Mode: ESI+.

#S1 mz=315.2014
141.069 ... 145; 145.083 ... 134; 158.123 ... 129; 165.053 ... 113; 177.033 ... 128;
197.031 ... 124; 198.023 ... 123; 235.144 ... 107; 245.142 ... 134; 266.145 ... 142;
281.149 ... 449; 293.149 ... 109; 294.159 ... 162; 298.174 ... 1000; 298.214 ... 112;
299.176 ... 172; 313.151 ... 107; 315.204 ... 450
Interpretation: Losses from the precursor: NH3 to 298.174. Formula candidates: C14H27N4O4+, score 0.39. Elutes at 1.0 min.

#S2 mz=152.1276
87.028 ... 122; 89.062 ... 100 C4H9O2+ loss of C2H9NO; 97.005 ... 134; 112.991 ... 83; 117.093 ... 485 C6H13O2+ loss of H2O + NH3;
119.010 ... 106; 125.004 ... 167; 125.058 ... 186; 133.048 ... 137; 134.006 ... 105;
135.103 ... 1000 C6H15O3+ loss of NH3; 136.101 ... 122; 152.129 ... 319 C6H18NO3+ precursor
Interpretation: Ion C6H18NO3+, likely [M+NH4]+ of C6H14O3; structure open. A better scan would help confirm this. (p = 0.91). Elutes at 1.5 min.
Structure candidates for C6H14O3 [M+NH4]+, most likely first: 1,1'-oxydi-2-propanol, CC(O)COCC(C)O (12%); 2-(2-Ethoxyethoxy)ethanol, CCOCCOCCO (9%); other (79%)

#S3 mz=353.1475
115.005 ... 133; 171.031 ... 154; 189.044 ... 161; 191.062 ... 291 C13H7N2+ loss of C7H14O4; 200.014 ... 130;
209.070 ... 133 C13H9N2O+ loss of C7H12O3; 215.014 ... 130; 219.057 ... 393; 220.048 ... 146; 236.903 ... 186;
237.067 ... 1000 C14H9N2O2+ loss of C6H12O2; 257.075 ... 147; 263.083 ... 291 C16H11N2O2+ loss of C4H10O2; 284.869 ... 140; 293.108 ... 247;
307.133 ... 411; 333.020 ... 253; 351.141 ... 533
Interpretation: Best ion formula, uncertain: C20H21N2O4+. A better scan would help confirm this. (p = 0.66). Elutes at 1.9 min.

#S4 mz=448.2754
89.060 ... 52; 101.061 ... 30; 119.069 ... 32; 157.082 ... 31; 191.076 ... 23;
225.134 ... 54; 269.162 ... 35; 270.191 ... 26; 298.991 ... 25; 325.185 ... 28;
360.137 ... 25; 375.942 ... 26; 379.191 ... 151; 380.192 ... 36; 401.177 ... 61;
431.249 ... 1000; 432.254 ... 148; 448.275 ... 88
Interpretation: Losses from the precursor: NH3 to 431.249. By mass alone: 89.060 C4H9O2+. Elutes at 2.2 min.

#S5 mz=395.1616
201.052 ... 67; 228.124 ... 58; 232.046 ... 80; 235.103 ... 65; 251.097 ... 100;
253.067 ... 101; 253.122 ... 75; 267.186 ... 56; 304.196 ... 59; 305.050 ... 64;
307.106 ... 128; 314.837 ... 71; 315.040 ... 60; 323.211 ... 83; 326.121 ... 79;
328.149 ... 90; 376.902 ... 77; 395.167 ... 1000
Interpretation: No annotation. Elutes at 2.3 min.

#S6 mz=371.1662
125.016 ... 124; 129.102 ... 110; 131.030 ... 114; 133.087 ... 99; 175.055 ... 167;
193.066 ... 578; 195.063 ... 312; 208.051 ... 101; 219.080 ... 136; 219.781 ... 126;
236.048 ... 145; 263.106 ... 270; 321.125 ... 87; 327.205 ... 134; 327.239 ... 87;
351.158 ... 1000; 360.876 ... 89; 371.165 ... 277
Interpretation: Losses from the precursor: HF to 351.158. Elutes at 2.3 min.

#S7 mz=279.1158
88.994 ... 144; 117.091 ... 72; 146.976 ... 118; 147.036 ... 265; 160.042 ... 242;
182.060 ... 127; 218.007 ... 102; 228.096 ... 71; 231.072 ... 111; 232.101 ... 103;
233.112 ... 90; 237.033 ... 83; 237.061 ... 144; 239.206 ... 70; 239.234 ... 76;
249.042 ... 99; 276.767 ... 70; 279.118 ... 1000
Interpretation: Losses from the precursor: CH2O2 to 233.112. Formula candidates: C14H19N2O2S+, score 0.27. Elutes at 2.8 min.

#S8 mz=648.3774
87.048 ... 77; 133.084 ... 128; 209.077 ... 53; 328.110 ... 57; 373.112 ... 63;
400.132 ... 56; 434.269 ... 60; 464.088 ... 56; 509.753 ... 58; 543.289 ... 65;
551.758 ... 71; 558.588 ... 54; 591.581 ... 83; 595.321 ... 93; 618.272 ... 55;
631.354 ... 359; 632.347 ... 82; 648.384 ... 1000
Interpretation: Ion formula C28H58NO15+; adduct and structure open. A better scan would help confirm this. Elutes at 2.9 min.

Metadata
Organism: Homo sapiens
Mass spectrometer: maXis
Preparation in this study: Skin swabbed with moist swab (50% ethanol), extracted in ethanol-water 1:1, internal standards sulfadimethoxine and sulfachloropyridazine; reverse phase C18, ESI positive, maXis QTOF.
Clinical group: healthy
Extract: ethanol-water 1:1
Material: facial skin swab
Method: C18 reverse phase, ESI positive, maXis
Data set: Shiseido skin samples
Accession: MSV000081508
